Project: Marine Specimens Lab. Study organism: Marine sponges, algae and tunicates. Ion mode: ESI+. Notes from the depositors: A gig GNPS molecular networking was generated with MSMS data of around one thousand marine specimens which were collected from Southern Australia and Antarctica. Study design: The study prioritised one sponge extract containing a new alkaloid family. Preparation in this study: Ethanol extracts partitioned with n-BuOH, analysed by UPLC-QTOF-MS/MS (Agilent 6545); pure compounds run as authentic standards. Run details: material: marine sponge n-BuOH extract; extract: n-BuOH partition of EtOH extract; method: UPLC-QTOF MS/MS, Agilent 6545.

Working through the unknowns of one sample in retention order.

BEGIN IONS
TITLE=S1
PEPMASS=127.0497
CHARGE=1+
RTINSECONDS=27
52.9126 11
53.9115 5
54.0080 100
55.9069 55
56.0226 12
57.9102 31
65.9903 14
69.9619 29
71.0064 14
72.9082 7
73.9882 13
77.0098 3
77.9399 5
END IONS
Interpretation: Tentative composition C5H7N2O2+. Much of the strong signal is not assigned to this ion.

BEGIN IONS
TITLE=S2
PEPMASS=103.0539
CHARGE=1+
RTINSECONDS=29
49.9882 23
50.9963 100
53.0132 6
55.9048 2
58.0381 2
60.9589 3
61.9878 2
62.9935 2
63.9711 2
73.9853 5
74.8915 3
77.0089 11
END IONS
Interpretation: Composition C8H7+; not identified further. This scan alone may not settle the call. Much of the strong signal is not assigned to this ion.

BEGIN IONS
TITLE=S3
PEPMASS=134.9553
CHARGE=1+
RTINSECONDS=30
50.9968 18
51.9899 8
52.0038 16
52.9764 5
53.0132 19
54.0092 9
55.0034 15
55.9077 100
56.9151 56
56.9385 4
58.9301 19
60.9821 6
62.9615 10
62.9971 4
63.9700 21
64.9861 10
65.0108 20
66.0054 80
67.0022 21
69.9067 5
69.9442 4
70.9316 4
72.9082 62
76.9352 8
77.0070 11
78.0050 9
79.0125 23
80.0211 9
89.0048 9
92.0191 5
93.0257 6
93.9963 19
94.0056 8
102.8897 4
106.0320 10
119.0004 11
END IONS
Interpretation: Likely iron adduct ion: FeC2H7OS+. This scan alone may not settle the call. (p = 0.92)

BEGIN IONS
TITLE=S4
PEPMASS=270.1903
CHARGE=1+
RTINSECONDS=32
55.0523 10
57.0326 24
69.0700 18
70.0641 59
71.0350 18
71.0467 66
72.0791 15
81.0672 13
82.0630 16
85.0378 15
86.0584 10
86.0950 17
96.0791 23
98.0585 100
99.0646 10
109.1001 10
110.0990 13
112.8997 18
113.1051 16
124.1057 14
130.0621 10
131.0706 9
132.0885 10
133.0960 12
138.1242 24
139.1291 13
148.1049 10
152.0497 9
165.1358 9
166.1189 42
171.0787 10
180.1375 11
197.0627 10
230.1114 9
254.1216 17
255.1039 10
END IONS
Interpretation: Low-mass fragments fit 133.0960 C5H13N2O2+, 86.0950 C5H12N+, 70.0641 C4H8N+, 69.0700 C5H9+, 57.0326 C3H5O+. Possible markers: 86.0950 (leucine or isoleucine immonium), 70.0641 (proline immonium). No formula scored well. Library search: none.

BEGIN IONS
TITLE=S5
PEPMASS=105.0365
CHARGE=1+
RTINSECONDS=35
50.0133 10
51.0232 100 C4H3+ (H6OS lost)
53.0392 16 C4H5+ (H4OS lost)
55.9345 7
60.9880 7
66.0246 2
77.0412 9 C3H9S+ (CO lost)
93.0564 7
END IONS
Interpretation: Tentative composition C4H9OS+. (p = 0.54).
Ranked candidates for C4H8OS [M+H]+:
- 1-methylthio-2-propanone, CSCC(C)=O (15%)
- 1-sulfanylcyclobutan-1-ol, OC1(S)CCC1 (6%)
- 1-(sulfanylmethyl)cyclopropan-1-ol, OC1(CS)CC1 (5%)
- 1-methoxypropane-2-thione, COCC(C)=S (4%)
- S-Ethyl ethanethioate, CCSC(C)=O (3%)
- none of these (67%)

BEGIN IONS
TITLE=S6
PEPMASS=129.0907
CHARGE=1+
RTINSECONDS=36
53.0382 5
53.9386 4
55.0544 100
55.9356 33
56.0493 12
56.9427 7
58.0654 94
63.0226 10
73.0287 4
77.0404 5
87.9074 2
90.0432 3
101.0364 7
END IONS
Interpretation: Ion C7H13O2+, likely [M+H]+ of C7H12O2; structure open. Much of the strong signal is not assigned to this ion.

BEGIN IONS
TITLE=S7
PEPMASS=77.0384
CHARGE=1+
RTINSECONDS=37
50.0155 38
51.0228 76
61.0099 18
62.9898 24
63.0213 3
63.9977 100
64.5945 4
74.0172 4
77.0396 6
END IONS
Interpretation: Tentative composition C6H5+. This scan alone may not settle the call. Much of the strong signal is not assigned to this ion.

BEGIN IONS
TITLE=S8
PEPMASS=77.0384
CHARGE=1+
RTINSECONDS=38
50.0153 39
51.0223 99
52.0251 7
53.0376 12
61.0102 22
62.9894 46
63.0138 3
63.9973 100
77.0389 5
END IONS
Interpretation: Tentative composition C6H5+. This scan alone may not settle the call. Much of the strong signal is not assigned to this ion.

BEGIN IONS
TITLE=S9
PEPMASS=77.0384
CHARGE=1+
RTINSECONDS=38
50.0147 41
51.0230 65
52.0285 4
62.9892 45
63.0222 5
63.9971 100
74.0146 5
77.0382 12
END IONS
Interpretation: Tentative composition C6H5+. This scan alone may not settle the call. Much of the strong signal is not assigned to this ion.

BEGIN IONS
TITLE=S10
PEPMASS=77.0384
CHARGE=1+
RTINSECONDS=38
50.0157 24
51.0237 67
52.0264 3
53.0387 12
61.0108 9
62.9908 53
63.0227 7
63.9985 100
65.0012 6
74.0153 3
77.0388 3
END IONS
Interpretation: Tentative composition C6H5+. This scan alone may not settle the call. Much of the strong signal is not assigned to this ion.

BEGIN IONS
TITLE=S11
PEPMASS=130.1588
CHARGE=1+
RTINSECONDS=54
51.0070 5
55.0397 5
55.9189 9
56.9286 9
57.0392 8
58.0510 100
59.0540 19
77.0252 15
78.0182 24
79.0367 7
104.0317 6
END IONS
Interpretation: Tentative composition C8H20N+. Much of the strong signal is not assigned to this ion.

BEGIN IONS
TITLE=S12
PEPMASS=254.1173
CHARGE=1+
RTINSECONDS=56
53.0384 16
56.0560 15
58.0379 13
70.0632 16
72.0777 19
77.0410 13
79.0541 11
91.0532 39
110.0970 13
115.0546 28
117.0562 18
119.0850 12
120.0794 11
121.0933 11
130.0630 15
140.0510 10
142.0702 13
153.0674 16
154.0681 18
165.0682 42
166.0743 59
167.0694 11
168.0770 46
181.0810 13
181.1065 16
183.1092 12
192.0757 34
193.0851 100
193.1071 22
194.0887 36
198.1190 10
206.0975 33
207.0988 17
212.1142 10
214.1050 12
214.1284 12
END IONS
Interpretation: Ion C16H16NO2+, likely [M+H]+ of C16H15NO2; structure open. Much of the strong signal is not assigned to this ion.

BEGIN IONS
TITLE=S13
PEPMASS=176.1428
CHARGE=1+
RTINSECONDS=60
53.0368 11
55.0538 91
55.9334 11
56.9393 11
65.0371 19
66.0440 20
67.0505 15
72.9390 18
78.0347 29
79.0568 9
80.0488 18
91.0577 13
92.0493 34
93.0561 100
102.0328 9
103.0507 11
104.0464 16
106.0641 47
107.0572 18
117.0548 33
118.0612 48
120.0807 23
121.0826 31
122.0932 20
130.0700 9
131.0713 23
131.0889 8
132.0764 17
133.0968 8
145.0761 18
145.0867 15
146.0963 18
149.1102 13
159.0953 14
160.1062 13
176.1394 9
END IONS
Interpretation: Tentative composition C12H18N+.

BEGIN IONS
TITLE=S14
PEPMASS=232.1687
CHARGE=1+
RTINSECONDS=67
91.0535 40 C7H7+
94.0645 43 C6H8N+
104.0499 33 C7H6N+
106.0654 53 C7H8N+
117.0709 44 C9H9+
120.0808 68 C8H10N+
132.0814 71 C9H10N+
134.0965 64 C9H12N+ (C6H10O lost)
135.1048 42
144.0826 100
145.0862 37
147.1007 74
148.1133 44 C10H14N+ (C5H8O lost)
150.1301 36
157.0844 46
158.1045 39
160.1111 48 C11H14N+ (C4H8O lost)
162.0950 52
162.1331 39
172.1124 80 C12H14N+ (C3H8O lost)
175.1282 37
176.1446 40 C12H18N+ (C3H4O lost)
184.1129 55 C13H14N+ (C2H8O lost)
186.1254 36
188.1059 64 C12H14NO+ (C3H8 lost)
188.1398 43
189.1361 38
190.1230 33 C12H16NO+ (C3H6 lost)
191.1225 43
199.1338 52
200.1421 60 C14H18N+ (CH4O lost)
202.1235 77 C13H16NO+ (C2H6 lost)
203.1277 33
204.1367 65 C13H18NO+ (C2H4 lost)
214.1577 56 C15H20N+ (H2O lost)
216.1377 48 C14H18NO+ (CH4 lost)
END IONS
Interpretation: Tentative composition C15H22NO+. (p = 0.81)

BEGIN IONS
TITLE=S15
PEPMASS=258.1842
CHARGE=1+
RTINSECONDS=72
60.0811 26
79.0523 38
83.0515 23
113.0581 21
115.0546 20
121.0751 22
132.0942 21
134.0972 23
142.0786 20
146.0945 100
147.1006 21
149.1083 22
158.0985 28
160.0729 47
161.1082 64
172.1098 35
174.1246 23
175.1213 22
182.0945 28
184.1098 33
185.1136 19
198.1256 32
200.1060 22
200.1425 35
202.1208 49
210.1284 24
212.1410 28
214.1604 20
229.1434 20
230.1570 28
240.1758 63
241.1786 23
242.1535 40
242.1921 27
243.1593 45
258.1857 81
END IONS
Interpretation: Ion C17H24NO+, likely [M+H]+ of C17H23NO; structure open. Much of the strong signal is not assigned to this ion.

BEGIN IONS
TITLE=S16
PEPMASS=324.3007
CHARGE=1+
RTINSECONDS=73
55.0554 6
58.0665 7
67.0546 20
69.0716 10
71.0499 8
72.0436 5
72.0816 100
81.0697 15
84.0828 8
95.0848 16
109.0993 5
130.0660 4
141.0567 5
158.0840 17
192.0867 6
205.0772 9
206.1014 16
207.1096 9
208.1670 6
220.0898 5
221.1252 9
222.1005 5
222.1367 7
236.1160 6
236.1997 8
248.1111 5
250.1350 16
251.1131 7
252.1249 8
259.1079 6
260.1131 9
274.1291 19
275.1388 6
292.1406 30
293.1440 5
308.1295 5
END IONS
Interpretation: Low-mass fragments fit 81.0697 C6H9+, 72.0816 C4H10N+, 67.0546 C5H7+, 58.0665 C3H8N+, 55.0554 C4H7+. Formula candidates: C19H38N3O+ (46% of fragment height). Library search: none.
